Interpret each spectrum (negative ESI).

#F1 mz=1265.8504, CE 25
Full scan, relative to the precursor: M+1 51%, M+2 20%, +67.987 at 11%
strong (>30%): 87.0080 290.0893 [C11H16NO8-]
medium (5-30%): 89.0241 [C3H5O3-] 113.0241 [C5H5O3-] 142.0514 [C6H8NO3-] 1118.7400 [C62H104NO16-] 1265.8594 [precursor]
weak (<5%): 203.9881 299.1621 [C14H23N2O5-] 346.7101 578.9816
-> [M-H]- of C65H122N2O21; a weak lead is GM3 d20:0/22:0, CCCCCCCCCCCCCCCCCCCCCC(=O)NC(COC1OC(CO)C(OC2OC(CO)C(O)C(OC3(C(=O)O)CC(O)C(NC(C)=O)C(C(O)C(O)CO)O3)C2O)C(O)C1O)C(O)CCCCCCCCCCCCCCCCC or something close to it. Class: Sphingolipids. Estimated probability 0.51. tR 12.5 min.
Ranked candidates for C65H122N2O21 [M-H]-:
  GM3 d18:0/24:0, CCCCCCCCCCCCCCCCCCCCCCCC(=O)NC(COC1OC(CO)C(OC2OC(CO)C(O)C(OC3(C(=O)O)CC(O)C(NC(C)=O)C(C(O)C(O)CO)O3)C2O)C(O)C1O)C(O)CCCCCCCCCCCCCCC: 16%
  GM3 d20:0/22:0, CCCCCCCCCCCCCCCCCCCCCC(=O)NC(COC1OC(CO)C(OC2OC(CO)C(O)C(OC3(C(=O)O)CC(O)C(NC(C)=O)C(C(O)C(O)CO)O3)C2O)C(O)C1O)C(O)CCCCCCCCCCCCCCCCC: 11%
  CCCCCCCCCCCCCCCCCCCCCCCCCCCC(=O)NC(COC1OC(CO)C(OC2OC(CO)C(O)C(OC3(C(=O)O)CC(O)C(NC(C)=O)C(C(O)C(O)CO)O3)C2O)C(O)C1O)C(O)CCCCCCCCCCC: 4%
  CCCCCCCCCCCCCCCCCCCCCCCCCC(O)C(COC1OC(CO)C(OC2OC(CO)C(O)C(OC3(C(=O)O)CC(O)C(NC(C)=O)C(C(O)C(O)CO)O3)C2O)C(O)C1O)NC(=O)CCCCCCCCCCCCC: 4%
  CCCCCCCCCCCCCCCCCCCCC(O)C(COC1OC(CO)C(OC2OC(CO)C(O)C(OC3(C(=O)O)CC(O)C(NC(C)=O)C(C(O)C(O)CO)O3)C2O)C(O)C1O)NC(=O)CCCCCCCCCCCCCCCCCC: 3%
  none of these: 62%

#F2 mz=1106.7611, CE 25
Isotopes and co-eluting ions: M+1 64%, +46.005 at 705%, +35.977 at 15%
strong (>30%): 89.0236 101.0237 113.0238 [C5H5O3-] 119.0344 [C4H7O4-] 143.0346 [C6H7O4-] 161.0454 [C6H9O5-] 179.0561 [C6H11O6-] 221.0671 [C8H13O7-] 782.6550 [C46H88NO8-] 1106.7623 [precursor]
medium (5-30%): 83.0130 85.0286 87.0079 97.0288 125.0234 131.0345 [C5H7O4-] 245.0671 [C10H13O7-] 263.0782 [C10H15O8-] 620.6009 [C40H78NO3-] 944.7075 [C52H98NO13-]
weak (<5%): 149.0456 [C5H9O5-] 281.0891
-> [M-H]- of C58H109NO18; a weak lead is CCCCCCCCCCCCCC=CC(O)C(COC1OC(COC2OC(CO)C(OC3OC(CO)C(O)C(O)C3O)C(O)C2O)C(O)C(O)C1O)NC(=O)CCCCCCCCCCCCCCCCCCCCC or something close to it. Estimated probability 0.52. tR 12.4 min.

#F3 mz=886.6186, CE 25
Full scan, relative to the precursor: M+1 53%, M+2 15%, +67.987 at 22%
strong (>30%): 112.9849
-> Ion formula C46H90NNaO11P-; adduct and structure open. This ion alone may not settle the call. tR 12.4 min.

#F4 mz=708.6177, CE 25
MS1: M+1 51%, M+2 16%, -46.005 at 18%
strong (>30%): 632.6009 [C41H78NO3- loss of C2H4O3] 662.6122 [C42H80NO4- loss of CH2O2]
medium (5-30%): 253.2170 279.2351 364.3626 390.3768 406.3721 614.5870
weak (<5%): 125.9138 298.9685 365.3435 [C24H45O2-]
-> Best ion formula, uncertain: C43H82NO6-. Estimated probability 0.83. tR 12.4 min.

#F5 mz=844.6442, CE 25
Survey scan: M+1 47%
strong (>30%): 281.2497 [C18H33O2-] 335.2971 [C22H39O2-] 784.6326
medium (5-30%): 168.0431 [C4H11NO4P-] 307.2648 [C20H35O2-] 309.2804 [C20H37O2-] 466.3318 [C23H49NO6P-]
-> A weak lead: PC O-38:2, C46H90NO7P, [M+HCOO]-. Estimated probability 0.62. tR 12.5 min.

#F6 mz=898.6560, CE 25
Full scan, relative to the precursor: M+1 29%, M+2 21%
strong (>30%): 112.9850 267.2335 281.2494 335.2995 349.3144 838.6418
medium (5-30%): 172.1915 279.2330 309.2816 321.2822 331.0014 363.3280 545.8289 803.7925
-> Best ion formula, uncertain: C50H93NO10P-. tR 12.4 min.

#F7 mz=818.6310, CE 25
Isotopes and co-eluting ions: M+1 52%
strong (>30%): 281.2497 [C18H33O2-] 758.6107 [C43H85NO7P- loss of C2H4O2]
medium (5-30%): 309.2810 [C20H37O2-] 494.3645 [C25H53NO6P-]
weak (<5%): 255.2345 [C16H31O2-]
-> A weak lead: PC O-36:1, C44H88NO7P, [M+HCOO]-. Estimated probability 0.61. tR 12.4 min.

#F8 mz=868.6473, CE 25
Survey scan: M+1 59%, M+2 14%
strong (>30%): 303.2341 [C20H31O2-] 335.2969 [C22H39O2-] 808.6271 [C47H87NO7P- loss of C2H4O2]
medium (5-30%): 259.2437 [C19H31-] 522.3929 [C31H54O6-•]
weak (<5%): 279.2342 490.3335
-> C49H91NO9P-; most likely C48H90NO7P as [M+HCOO]-. No structure assigned. Class: Glycerophospholipids. Estimated probability 0.89. tR 12.5 min.

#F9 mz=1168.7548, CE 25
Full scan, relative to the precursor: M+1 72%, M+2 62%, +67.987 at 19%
strong (>30%): 89.0236 101.0236 113.0238 [C5H5O3-] 143.0343 161.0454 [C6H9O5-] 179.0562 [C6H11O6-] 221.0672 [C8H13O7-] 1132.7770 [C60H110NO18- loss of HCl] 1168.7527 [precursor]
medium (5-30%): 85.0283 87.0076 119.0344 [C4H7O4-] 215.9244 229.7413 263.0775 [C10H15O8-] 586.7428 617.5153 646.6197 808.6705 [C48H90NO8-] 970.7239 [C54H100NO13-]
-> C60H111ClNO18-; most likely C60H111NO18 as [M+Cl]-. No structure assigned. Estimated probability 0.74. tR 12.4 min.

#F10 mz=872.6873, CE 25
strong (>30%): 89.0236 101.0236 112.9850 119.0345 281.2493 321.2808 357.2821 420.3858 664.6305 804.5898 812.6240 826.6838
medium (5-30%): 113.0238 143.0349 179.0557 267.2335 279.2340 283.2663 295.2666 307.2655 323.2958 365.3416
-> Best ion formula, uncertain: C49H94NO11-. The spectrum may be mixed. tR 12.5 min.

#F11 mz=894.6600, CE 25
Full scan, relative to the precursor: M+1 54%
strong (>30%): 329.2500 [C22H33O2-] 834.6420 [C49H89NO7P- loss of C2H4O2]
medium (5-30%): 285.2600 [C21H33-] 303.2340 [C20H31O2-] 522.3972
weak (<5%): 357.2808 504.3838
-> A weak lead: PC O-42:5, C50H92NO7P, [M+HCOO]-. Estimated probability 0.69. tR 12.4 min.

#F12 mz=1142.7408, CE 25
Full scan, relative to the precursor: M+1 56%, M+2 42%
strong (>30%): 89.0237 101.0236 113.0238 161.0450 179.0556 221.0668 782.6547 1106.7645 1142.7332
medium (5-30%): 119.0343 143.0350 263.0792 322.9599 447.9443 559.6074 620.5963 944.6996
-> Best ion formula, uncertain: C58H109ClNO18-. tR 12.4 min.

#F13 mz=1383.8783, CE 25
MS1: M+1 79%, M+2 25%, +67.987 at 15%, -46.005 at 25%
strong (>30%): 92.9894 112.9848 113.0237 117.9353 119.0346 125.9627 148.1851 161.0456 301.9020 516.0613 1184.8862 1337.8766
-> Best ion formula, uncertain: C69H127N2O25-. This scan alone may not settle the call. tR 12.5 min.

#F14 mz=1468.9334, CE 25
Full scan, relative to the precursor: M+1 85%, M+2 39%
strong (>30%): 87.0079 290.0897 [C11H16NO8-]
medium (5-30%): 89.0236 100.0395 101.0238 113.0238 119.0345 [C4H7O4-] 138.0558 [C7H8NO2-] 142.0504 [C6H8NO3-] 262.0939 [C10H16NO7-] 301.9524 [C4H2N2O14-•] 503.3958 [C28H55O7-] 637.7980 1177.8268 1228.5299 1468.9276 [precursor]
-> C73H134N3O26-; most likely C73H135N3O26 as [M-H]-. No structure assigned. Estimated probability 0.76. tR 12.4 min.
Ranked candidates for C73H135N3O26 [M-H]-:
  GM2 d18:0/24:0, CCCCCCCCCCCCCCCCCCCCCCCC(=O)NC(COC1OC(CO)C(OC2OC(CO)C(OC3OC(CO)C(O)C(O)C3NC(C)=O)C(OC3(C(=O)O)CC(O)C(NC(C)=O)C(C(O)C(O)CO)O3)C2O)C(O)C1O)C(O)CCCCCCCCCCCCCCC: 18%
  none of these: 82%

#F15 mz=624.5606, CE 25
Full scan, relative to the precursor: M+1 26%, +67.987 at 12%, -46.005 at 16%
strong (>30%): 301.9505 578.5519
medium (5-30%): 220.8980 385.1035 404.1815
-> Ion formula C38H74NO5-; adduct and structure open. This scan alone may not settle the call. Some main peaks are unassigned, so the spectrum may be mixed. tR 12.5 min.

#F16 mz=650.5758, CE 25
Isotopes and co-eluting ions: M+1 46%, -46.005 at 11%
strong (>30%): 604.5695 [C39H74NO3- loss of CH2O2]
medium (5-30%): 230.1281 231.8954 376.3627 389.1249
-> Best ion formula, uncertain: C40H76NO5-. Estimated probability 0.90. tR 12.5 min.

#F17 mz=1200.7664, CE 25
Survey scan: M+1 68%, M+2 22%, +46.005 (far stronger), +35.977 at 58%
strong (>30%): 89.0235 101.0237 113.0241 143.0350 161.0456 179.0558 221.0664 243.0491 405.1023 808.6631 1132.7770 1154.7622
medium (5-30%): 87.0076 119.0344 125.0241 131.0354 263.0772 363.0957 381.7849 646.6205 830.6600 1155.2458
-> Mass differences fit CH2O2 to 1154.7622. tR 12.4 min.

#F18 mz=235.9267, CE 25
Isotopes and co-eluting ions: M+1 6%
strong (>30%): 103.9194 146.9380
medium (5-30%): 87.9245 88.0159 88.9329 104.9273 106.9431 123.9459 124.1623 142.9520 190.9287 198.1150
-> Reads as inorganic or metal-containing ion. Estimated probability 0.80. tR 12.5 min.

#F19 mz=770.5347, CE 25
strong (>30%): 255.2338 [C16H31O2-] 307.2654 [C20H35O2-] 702.5473 [C39H77NO7P- loss of CHNaO2]
medium (5-30%): 281.2496 [C18H33O2-] 283.2653 [C18H35O2-] 309.2815 [C20H37O2-] 464.3166 [C23H47NO6P-]
weak (<5%): 140.0115 446.3050 480.3118
-> Likely the lipid PE O-34:1 (C39H78NO7P, [M-H+HCOONa]-). This ion alone may not settle the call. Estimated probability 0.89. The spectrum may be mixed. tR 12.5 min.

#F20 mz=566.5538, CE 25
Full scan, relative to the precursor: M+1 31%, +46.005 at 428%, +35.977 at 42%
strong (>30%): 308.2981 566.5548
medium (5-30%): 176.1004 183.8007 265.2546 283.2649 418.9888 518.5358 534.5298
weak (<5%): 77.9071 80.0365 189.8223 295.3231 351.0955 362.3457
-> Ion formula C36H72NO3-; adduct and structure open. tR 12.4 min.

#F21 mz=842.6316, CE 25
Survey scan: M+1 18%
strong (>30%): 335.2971 [C22H39O2-] 782.6101 [C45H85NO7P- loss of C2H4O2]
medium (5-30%): 281.2498 [C18H33O2-] 307.2656 [C20H35O2-] 309.2812 [C20H37O2-] 464.3153 [C23H47NO6P-]
weak (<5%): 305.2510 446.3084 755.5699
-> A weak lead: PC O-38:3, C46H88NO7P, [M+HCOO]-. Estimated probability 0.51. tR 12.4 min.

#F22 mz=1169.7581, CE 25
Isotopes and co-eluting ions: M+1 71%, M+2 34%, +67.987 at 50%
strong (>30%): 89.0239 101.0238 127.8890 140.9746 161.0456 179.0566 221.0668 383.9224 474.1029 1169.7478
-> Best ion formula, uncertain: C60H111ClNO18-. What was isolated is the M+1 isotope of that ion. Estimated probability 0.73. tR 12.5 min.

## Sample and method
Species: Homo sapiens
MS platform: ABI Sciex 6600 TripleTOF
Study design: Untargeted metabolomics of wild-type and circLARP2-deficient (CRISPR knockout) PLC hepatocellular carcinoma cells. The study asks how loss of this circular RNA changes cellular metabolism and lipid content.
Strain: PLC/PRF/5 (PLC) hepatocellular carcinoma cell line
Genotype: wild type
Material: Cultured cells
This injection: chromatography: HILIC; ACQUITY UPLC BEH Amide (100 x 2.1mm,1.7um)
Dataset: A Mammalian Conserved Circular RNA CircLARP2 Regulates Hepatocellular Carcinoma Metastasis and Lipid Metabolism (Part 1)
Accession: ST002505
